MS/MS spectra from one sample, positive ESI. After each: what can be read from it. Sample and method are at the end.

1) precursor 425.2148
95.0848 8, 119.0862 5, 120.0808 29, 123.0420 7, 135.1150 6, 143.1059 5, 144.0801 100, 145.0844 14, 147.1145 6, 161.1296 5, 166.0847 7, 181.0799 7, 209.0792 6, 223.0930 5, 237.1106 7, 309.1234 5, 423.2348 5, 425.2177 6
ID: Low-mass fragments fit 144.0801 C10H10N+, 120.0808 C8H10N+, 95.0848 C7H11+. It comes off at 547 s.

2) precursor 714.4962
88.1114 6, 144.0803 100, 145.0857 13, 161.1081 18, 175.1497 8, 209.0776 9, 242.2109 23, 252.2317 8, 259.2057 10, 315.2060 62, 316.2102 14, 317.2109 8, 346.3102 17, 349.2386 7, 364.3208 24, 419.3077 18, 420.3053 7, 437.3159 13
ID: Low-mass fragments fit 144.0803 C10H10N+, 88.1114 C5H14N+. It comes off at 554 s.

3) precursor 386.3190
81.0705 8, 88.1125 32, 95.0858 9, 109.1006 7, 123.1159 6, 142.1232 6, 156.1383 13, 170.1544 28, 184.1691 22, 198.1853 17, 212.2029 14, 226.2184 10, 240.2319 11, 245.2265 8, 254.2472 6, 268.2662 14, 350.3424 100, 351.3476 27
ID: Neutral losses: HCl to 350.3424. Low-mass fragments fit 170.1544 C10H20NO+, 156.1383 C9H18NO+, 142.1232 C8H16NO+, 109.1006 C8H13+, 95.0858 C7H11+, 88.1125 C5H14N+. It comes off at 557 s.

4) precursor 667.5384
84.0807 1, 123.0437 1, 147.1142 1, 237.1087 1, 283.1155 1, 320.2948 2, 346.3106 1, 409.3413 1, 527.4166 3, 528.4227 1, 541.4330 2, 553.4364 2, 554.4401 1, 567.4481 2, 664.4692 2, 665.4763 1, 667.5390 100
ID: Low-mass fragments fit 123.0437 C7H7O2+, 84.0807 C5H10N+. It comes off at 561 s.

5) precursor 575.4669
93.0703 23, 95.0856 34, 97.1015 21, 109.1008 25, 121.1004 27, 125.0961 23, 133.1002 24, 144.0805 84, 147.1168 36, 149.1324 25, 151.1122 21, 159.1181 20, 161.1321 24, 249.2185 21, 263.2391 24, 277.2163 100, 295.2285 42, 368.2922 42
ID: Low-mass fragments fit 161.1321 C12H17+, 151.1122 C10H15O+, 149.1324 C11H17+, 147.1168 C11H15+, 144.0805 C10H10N+, 125.0961 C8H13O+, 121.1004 C9H13+, 109.1008 C8H13+, 97.1015 C7H13+, 95.0856 C7H11+, 93.0703 C7H9+. It comes off at 562 s.

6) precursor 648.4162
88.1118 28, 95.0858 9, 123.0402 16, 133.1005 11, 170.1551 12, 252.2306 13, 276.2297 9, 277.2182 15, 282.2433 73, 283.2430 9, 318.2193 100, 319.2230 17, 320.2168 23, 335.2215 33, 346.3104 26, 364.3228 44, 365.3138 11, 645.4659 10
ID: Low-mass fragments fit 133.1005 C10H13+, 95.0858 C7H11+, 88.1118 C5H14N+. It comes off at 569 s.

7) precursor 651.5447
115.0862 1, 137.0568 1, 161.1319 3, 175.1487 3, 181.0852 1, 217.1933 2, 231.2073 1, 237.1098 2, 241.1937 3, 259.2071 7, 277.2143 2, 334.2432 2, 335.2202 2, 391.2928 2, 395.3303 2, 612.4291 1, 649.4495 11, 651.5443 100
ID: Low-mass fragments fit 161.1319 C12H17+, 115.0862 C5H11N2O+. It comes off at 583 s.

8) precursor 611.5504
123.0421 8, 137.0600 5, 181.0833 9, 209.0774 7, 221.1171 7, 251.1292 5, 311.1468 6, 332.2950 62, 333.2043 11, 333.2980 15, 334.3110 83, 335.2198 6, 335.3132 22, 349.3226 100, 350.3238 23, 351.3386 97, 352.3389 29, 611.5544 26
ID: Low-mass fragments fit 137.0600 C8H9O2+. It comes off at 583 s.

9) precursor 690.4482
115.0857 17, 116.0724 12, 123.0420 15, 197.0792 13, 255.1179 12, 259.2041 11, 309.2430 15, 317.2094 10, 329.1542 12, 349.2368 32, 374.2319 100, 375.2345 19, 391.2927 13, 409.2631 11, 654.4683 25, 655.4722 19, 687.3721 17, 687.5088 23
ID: Neutral losses: HCl to 654.4683. It comes off at 583 s.

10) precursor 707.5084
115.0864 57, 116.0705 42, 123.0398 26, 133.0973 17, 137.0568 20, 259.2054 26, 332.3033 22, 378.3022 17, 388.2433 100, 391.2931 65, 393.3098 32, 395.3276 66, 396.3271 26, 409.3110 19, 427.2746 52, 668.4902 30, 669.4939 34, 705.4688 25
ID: Low-mass fragments fit 133.0973 C5H13N2O2+, 116.0705 C5H10NO2+, 115.0864 C5H11N2O+. It comes off at 585 s.

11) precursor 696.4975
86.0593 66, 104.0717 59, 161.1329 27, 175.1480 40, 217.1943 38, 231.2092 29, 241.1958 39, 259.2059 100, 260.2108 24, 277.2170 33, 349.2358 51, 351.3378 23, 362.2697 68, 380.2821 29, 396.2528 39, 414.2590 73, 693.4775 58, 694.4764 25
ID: Low-mass fragments fit 161.1329 C12H17+, 86.0593 C4H8NO+. It comes off at 586 s.

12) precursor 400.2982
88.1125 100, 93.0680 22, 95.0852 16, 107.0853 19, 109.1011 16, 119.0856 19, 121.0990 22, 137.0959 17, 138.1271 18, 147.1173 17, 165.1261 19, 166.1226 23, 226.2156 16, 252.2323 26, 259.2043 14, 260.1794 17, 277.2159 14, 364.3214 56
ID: Neutral losses: HCl to 364.3214. Low-mass fragments fit 166.1226 C10H16NO+, 147.1173 C11H15+, 138.1271 C9H16N+, 137.0959 C9H13O+, 119.0856 C9H11+, 109.1011 C8H13+, 107.0853 C8H11+, 95.0852 C7H11+, 88.1125 C5H14N+. It comes off at 587 s.

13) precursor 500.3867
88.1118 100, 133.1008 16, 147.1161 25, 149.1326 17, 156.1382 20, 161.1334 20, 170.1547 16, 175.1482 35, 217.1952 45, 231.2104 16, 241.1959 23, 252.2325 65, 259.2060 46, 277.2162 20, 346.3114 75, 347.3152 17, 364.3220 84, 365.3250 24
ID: Tentative formulas, best first: C28H55NO4P+ 0.24. Low-mass fragments fit 156.1382 C9H18NO+, 149.1326 C11H17+, 147.1161 C11H15+, 133.1008 C10H13+, 88.1118 C5H14N+. It comes off at 588 s.

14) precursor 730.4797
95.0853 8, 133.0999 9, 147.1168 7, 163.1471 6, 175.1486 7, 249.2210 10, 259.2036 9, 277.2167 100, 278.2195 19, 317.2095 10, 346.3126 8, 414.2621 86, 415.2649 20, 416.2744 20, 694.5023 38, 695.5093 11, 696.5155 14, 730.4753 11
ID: Neutral losses: HCl to 694.5023. Low-mass fragments fit 147.1168 C11H15+, 95.0853 C7H11+. It comes off at 595 s.

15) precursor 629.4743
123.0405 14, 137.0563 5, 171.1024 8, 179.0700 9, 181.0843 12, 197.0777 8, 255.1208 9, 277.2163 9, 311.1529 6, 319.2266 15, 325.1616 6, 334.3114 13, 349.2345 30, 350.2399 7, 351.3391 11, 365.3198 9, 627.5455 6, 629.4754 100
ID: Unknown. It comes off at 596 s.

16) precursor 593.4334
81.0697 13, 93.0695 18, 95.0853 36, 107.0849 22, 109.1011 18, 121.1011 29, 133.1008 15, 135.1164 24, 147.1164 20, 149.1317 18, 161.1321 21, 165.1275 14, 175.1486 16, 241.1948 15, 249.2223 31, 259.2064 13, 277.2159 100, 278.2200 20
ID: Low-mass fragments fit 165.1275 C11H17O+, 161.1321 C12H17+, 149.1317 C11H17+, 147.1164 C11H15+, 135.1164 C10H15+, 133.1008 C10H13+, 121.1011 C9H13+, 109.1011 C8H13+, 107.0849 C8H11+, 95.0853 C7H11+, 93.0695 C7H9+, 81.0697 C6H9+. It comes off at 604 s.

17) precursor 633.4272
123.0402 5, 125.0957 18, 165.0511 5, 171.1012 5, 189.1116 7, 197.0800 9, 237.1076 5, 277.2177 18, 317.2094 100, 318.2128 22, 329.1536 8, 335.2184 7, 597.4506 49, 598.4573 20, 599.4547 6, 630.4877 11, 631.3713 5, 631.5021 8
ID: Neutral losses: HCl to 597.4506. Low-mass fragments fit 125.0957 C8H13O+. It comes off at 604 s.

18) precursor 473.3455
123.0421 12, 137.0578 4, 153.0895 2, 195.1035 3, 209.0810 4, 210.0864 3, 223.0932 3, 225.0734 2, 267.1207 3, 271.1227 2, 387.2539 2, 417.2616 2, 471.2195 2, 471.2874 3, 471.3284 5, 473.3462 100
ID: Tentative formulas, best first: C24H50NaO7+ 0.21. It comes off at 607 s.

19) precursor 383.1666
121.0622 52 "C6H10NaO+", 123.0438 100 "C7H7O2+", 137.0570 31 "C6H10NaO2+", 137.0919 26, 179.0683 36 "C8H12NaO3+", 179.1045 47 "C9H16NaO2+", 181.0846 34, 183.0650 25 "C9H11O4+", 193.0845 39, 195.1002 39, 197.0782 27 "C8H14NaO4+", 209.0729 27, 237.1126 45 "C13H17O4+", 251.0895 28 "C11H16NaO5+", 255.1225 24 "C13H19O5+", 267.1237 39, 295.1598 25, 381.1833 55
ID: C17H28NaO8+; most likely C17H28O8 as [M+Na]+. No structure assigned. Confidence 0.84. It comes off at 610 s.

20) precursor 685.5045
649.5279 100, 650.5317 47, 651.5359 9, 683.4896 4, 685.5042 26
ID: Reads as inorganic or metal-containing ion. Confidence 0.80. It comes off at 612 s.

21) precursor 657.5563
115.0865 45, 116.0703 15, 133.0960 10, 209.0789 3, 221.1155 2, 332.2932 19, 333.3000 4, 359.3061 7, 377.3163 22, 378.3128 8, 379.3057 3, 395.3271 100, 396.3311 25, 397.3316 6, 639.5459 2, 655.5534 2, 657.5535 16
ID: Low-mass fragments fit 116.0703 C5H10NO2+, 115.0865 C5H11N2O+. It comes off at 618 s.

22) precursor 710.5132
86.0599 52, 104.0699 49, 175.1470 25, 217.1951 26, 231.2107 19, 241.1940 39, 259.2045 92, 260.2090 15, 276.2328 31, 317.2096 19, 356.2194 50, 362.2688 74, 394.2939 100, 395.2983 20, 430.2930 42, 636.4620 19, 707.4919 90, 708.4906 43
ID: Low-mass fragments fit 104.0699 C4H10NO2+, 86.0599 C4H8NO+. It comes off at 619 s.

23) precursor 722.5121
116.0698 100 "C5H10NO2+", 123.0434 11 "C7H7O2+", 137.0574 10, 144.0800 9 "C10H10N+", 161.1322 13 "C12H17+", 175.1472 13 "C13H19+", 211.0924 9, 217.1956 14 "C16H25+", 241.1974 12, 259.2054 35 "C18H27O+", 260.2090 9, 346.2736 10 "C22H36NO2+", 374.2703 74, 375.2717 17, 392.2786 10 "C23H38NO4+", 406.2962 52 "C24H40NO4+", 407.3008 18, 722.5131 26 "C41H73NO7P+ precursor"
ID: Likely the lipid PE O-36:5;O (C41H74NO8P, [M+H-H2O]+). Confidence 0.76. It comes off at 637 s.

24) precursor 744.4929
121.0636 5, 123.0403 4, 132.1017 5 "C6H14NO2+", 197.0779 4, 259.2044 5 "C18H27O+", 396.2500 32, 397.2575 5, 406.2934 7, 414.2626 15, 414.3002 5 "C26H40NO3+", 428.2775 100, 429.2795 23, 446.2898 6, 676.4907 11, 708.5187 23, 709.5204 11, 741.5466 6, 744.4905 9 "C41H72NNaO7P+ precursor"
ID: Best ion formula, uncertain: C41H72NNaO7P+. Another ion of the same compound would help confirm this. Confidence 0.72. It comes off at 638 s.

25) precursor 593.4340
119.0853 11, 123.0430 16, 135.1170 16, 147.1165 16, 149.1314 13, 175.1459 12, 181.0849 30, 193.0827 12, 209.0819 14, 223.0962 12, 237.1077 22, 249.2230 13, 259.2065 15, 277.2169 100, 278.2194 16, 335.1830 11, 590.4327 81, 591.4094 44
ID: Low-mass fragments fit 147.1165 C11H15+, 135.1170 C10H15+, 119.0853 C9H11+. It comes off at 644 s.

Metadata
MS platform: maXis
Method: LC-MS/MS positive mode, maXis Q-ToF
Run type: standard
Material: synthetic N-acyl amide mixture from C18:2 fatty acid
Project: Synthetic mixtures of acyl amides
